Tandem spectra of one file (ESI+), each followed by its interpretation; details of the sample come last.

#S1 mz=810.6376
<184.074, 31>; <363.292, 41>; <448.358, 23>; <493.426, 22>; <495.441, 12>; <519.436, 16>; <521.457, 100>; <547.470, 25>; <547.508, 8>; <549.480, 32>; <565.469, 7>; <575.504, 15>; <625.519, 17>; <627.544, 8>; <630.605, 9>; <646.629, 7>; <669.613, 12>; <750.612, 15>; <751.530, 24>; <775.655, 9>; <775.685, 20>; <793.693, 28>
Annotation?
Neutral losses: C2H4O2 to 750.612, C2H8NO4P to 669.613. No formula scored well. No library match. tR 517 s.

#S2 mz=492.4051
<102.127, 100> C6H16N+; <391.299, 9>; <397.076, 4>; <397.085, 2>; <411.097, 5>; <419.250, 3>; <475.291, 8>; <492.405, 77> C30H54NO4+ precursor
Which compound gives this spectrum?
Tentative composition C30H54NO4+. A better scan would help confirm this. Confidence 0.72. tR 518 s.

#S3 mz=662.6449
<264.268, 13> C18H34N+; <266.284, 3>; <278.284, 27> C19H36N+; <296.293, 4> C19H38NO+; <614.621, 3>; <626.623, 12> C43H80NO+ (loss of 2 H2O); <644.634, 100> C43H82NO2+ (loss of H2O); <662.645, 29> C43H84NO3+ precursor
Which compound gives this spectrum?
Tentatively the lipid Cer 43:2;O2 (C43H83NO3, [M+H]+). Confidence 0.59. tR 518 s.

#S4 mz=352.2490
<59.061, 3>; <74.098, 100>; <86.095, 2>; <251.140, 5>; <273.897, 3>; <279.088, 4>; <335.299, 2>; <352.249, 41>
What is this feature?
Tentative composition C20H34NO4+. A better scan would help confirm this. tR 520 s.

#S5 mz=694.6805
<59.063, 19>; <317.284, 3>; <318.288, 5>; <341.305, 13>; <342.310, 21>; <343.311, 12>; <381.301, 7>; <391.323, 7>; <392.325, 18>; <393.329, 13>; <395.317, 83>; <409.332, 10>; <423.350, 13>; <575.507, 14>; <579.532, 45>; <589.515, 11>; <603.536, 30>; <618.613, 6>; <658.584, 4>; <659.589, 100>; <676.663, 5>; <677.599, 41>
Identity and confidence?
Likely inorganic or metal-containing ion. A better scan would help confirm this. Confidence 0.77. tR 521 s.

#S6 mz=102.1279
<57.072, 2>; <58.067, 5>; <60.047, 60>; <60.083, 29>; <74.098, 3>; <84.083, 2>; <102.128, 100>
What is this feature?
Tentative composition C6H16N+. tR 523 s.

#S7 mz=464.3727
<74.098, 55> C4H12N+; <88.114, 3>; <101.061, 2>; <102.126, 6>; <147.071, 4>; <149.029, 2>; <341.011, 4>; <343.005, 5>; <361.985, 1>; <431.072, 3>; <431.082, 4>; <447.103, 7>; <447.125, 2>; <447.391, 9>; <464.372, 100> C28H50NO4+ precursor
What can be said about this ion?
Tentative composition C28H50NO4+. Class: Steroids and steroid derivatives. A better scan would help confirm this. Confidence 0.75. tR 523 s.

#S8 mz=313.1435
<57.070, 2>; <65.041, 3>; <91.055, 71> C7H7+; <149.023, 100> C8H5O3+ (loss of C11H16O); <175.148, 2>; <205.086, 27> C12H13O3+ (loss of C7H8O); <222.113, 3>; <252.874, 2>; <253.127, 2>; <257.246, 3>; <271.178, 4>; <271.942, 5>; <296.180, 2>; <296.214, 2>
Identity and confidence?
Likely Benzyl butyl phthalate, CCCCOC(=O)c1ccccc1C(=O)OCc1ccccc1 or a close isomer (C19H20O4, [M+H]+). Class: Benzene and substituted derivatives. Confidence 0.80. tR 525 s.
Chance of each structure for C19H20O4 [M+H]+: Benzyl butyl phthalate, CCCCOC(=O)c1ccccc1C(=O)OCc1ccccc1, p=0.44; not listed, p=0.56

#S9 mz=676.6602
<292.297, 10>; <310.312, 6> C20H40NO+; <341.305, 3>; <342.305, 2>; <392.327, 3>; <640.636, 6> C44H82NO+ (loss of 2 H2O); <658.649, 100> C44H84NO2+ (loss of H2O); <676.660, 98> C44H86NO3+ precursor
What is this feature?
Tentatively the lipid Cer 44:2;O2 (C44H85NO3, [M+H]+). Confidence 0.97. tR 525 s.

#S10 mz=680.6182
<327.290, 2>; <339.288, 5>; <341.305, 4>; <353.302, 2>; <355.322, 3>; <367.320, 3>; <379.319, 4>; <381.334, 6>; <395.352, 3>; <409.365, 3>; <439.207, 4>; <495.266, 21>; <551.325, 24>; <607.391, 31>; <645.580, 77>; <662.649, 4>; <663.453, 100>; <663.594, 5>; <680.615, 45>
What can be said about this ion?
Tentative composition C42H82NO5+. Much of the strong signal is not assigned to this ion. tR 526 s.

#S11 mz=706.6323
<184.071, 4>; <289.255, 4> C20H33O+; <311.259, 4> C19H35O3+; <313.273, 5> C19H37O3+; <325.272, 5>; <327.287, 8> C20H39O3+; <339.291, 12> C21H39O3+; <353.301, 4>; <355.325, 6>; <383.313, 19>; <391.318, 4> C23H44NaO3+; <393.325, 4>; <395.340, 4>; <405.298, 4>; <407.353, 11>; <419.350, 8> C25H48NaO3+; <421.372, 8>; <601.517, 4>; <629.553, 4>; <648.574, 4>; <671.595, 100>; <689.607, 29> C42H82NaO5+ (loss of NH3)
Which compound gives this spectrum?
Tentative composition C42H85NNaO5+. Another ion of the same compound would help confirm this. Confidence 0.83. tR 528 s.

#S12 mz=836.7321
<149.133, 4>; <151.036, 3>; <191.179, 3>; <311.256, 3>; <519.439, 27> C33H59O4+; <521.458, 12> C33H61O4+; <537.442, 4>; <545.458, 10>; <547.473, 100> C35H63O4+; <548.475, 3>; <549.487, 26> C35H65O4+; <563.471, 3>; <564.469, 4>; <565.483, 5> C35H65O5+; <573.490, 9>; <575.503, 25> C37H67O4+; <577.514, 5> C37H69O4+; <603.531, 8> C39H71O4+; <651.538, 8>; <783.684, 3>; <801.699, 52> C51H93O6+ (loss of H2O + NH3); <819.690, 37>
What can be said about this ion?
Tentative composition C51H98NO7+. tR 529 s.

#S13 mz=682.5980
<327.282, 2>; <381.299, 10> C23H41O4+; <383.317, 28> C23H43O4+; <385.344, 3>; <395.347, 4>; <409.333, 24> C25H45O4+; <411.344, 5> C25H47O4+; <411.367, 2>; <497.272, 2>; <552.324, 3>; <553.333, 7>; <577.520, 31> C37H69O4+ (loss of C4H11NO2); <605.554, 2> C39H73O4+ (loss of C2H7NO2); <608.384, 1>; <609.391, 8>; <647.593, 7>; <664.667, 5>; <665.462, 28>; <665.572, 2> C41H77O6+ (loss of NH3); <673.614, 2>; <673.642, 3>; <682.599, 100> C41H80NO6+ precursor
What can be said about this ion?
Ion C41H80NO6+, likely [M+NH4]+ of C41H76O6; structure open. Class: Glycerolipids. A better scan would help confirm this. Confidence 0.90. tR 534 s.

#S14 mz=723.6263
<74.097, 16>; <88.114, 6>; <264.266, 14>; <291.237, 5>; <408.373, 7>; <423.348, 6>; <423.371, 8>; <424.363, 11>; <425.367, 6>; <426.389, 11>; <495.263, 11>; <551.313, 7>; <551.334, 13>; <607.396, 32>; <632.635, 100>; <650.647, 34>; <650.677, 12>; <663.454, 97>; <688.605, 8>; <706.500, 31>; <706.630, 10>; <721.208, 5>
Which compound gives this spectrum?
Tentative composition C43H83N2O6+. Another ion of the same compound would help confirm this. tR 535 s.

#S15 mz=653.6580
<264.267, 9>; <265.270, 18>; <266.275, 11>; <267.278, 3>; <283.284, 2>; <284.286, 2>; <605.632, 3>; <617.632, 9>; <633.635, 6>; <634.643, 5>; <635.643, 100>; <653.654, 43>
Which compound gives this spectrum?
Neutral losses: H2O to 635.643. Candidate ion formulas, none certain: C41H85N2O3+ (49% of fragment height). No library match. tR 535 s.

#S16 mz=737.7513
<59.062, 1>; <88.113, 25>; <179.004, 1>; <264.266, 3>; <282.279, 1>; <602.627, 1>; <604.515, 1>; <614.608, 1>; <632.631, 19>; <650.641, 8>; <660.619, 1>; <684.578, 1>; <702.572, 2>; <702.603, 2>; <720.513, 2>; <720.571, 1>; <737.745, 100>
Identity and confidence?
Fragments with one fitting formula: 88.113 C5H14N+. Candidate ion formulas, none certain: C47H97N2O3+ (33% of fragment height). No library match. tR 536 s.

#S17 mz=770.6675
<339.290, 7> C21H39O3+; <341.305, 6> C21H41O3+; <367.322, 3> C23H43O3+; <391.312, 2>; <393.321, 3>; <421.359, 2>; <425.368, 2>; <443.351, 3> C29H47O3+; <445.369, 4> C29H49O3+; <471.389, 8>; <603.555, 2>; <627.519, 3>; <629.547, 61> C41H73O4+ (loss of C8H15NO); <655.560, 4>; <661.568, 2>; <705.457, 2>; <705.484, 2>; <735.628, 43> C49H83O4+ (loss of H2O + NH3); <752.680, 2>; <753.505, 2>; <753.643, 52> C49H85O5+ (loss of NH3); <770.660, 100> C49H88NO5+ precursor
What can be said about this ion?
Ion C49H88NO5+, likely [M+NH4]+ of C49H84O5; structure open. Confidence 0.88. tR 537 s.

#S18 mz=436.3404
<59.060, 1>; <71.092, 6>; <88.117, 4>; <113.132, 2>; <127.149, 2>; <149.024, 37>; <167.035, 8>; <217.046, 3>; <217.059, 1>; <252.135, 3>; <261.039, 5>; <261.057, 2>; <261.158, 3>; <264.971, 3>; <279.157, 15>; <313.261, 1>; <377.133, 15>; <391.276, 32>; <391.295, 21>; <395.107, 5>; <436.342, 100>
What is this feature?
The ion is C26H46NO4+. A better scan would help confirm this. tR 539 s.

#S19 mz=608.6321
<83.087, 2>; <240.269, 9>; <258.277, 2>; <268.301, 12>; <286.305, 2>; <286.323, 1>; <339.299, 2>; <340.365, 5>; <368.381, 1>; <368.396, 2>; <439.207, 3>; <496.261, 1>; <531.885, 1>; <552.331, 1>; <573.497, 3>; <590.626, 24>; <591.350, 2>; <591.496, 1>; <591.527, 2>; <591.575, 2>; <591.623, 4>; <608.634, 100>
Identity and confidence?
Candidate ion formulas, none certain: C40H82NO2+ (36% of fragment height). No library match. tR 539 s.

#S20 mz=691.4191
<278.284, 4>; <279.287, 3>; <301.140, 29> C16H22NaO4+; <413.267, 100>; <655.647, 3>; <673.669, 22>; <691.419, 31> C40H60NaO8+ precursor
Annotation?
Tentative composition C40H60NaO8+. Confidence 0.68. tR 542 s.

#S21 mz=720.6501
<311.256, 5> C19H35O3+; <313.273, 3>; <337.273, 3>; <339.289, 12> C21H39O3+; <341.304, 3>; <395.352, 3>; <419.352, 3>; <421.366, 12> C27H49O3+; <423.383, 4> C27H51O3+; <447.383, 3>; <449.396, 9> C29H53O3+; <685.613, 100> C45H81O4+ (loss of H2O + NH3); <703.624, 16> C45H83O5+ (loss of NH3); <720.650, 48> C45H86NO5+ precursor
Identity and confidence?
Tentative composition C45H86NO5+. tR 542 s.

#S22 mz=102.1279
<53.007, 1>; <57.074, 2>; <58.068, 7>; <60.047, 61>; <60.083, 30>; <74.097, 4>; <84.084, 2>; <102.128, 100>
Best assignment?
Tentative composition C6H16N+. tR 543 s.

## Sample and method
Sample metadata: method: positive mode QTOF lipidomics; run type: pooled QC
Data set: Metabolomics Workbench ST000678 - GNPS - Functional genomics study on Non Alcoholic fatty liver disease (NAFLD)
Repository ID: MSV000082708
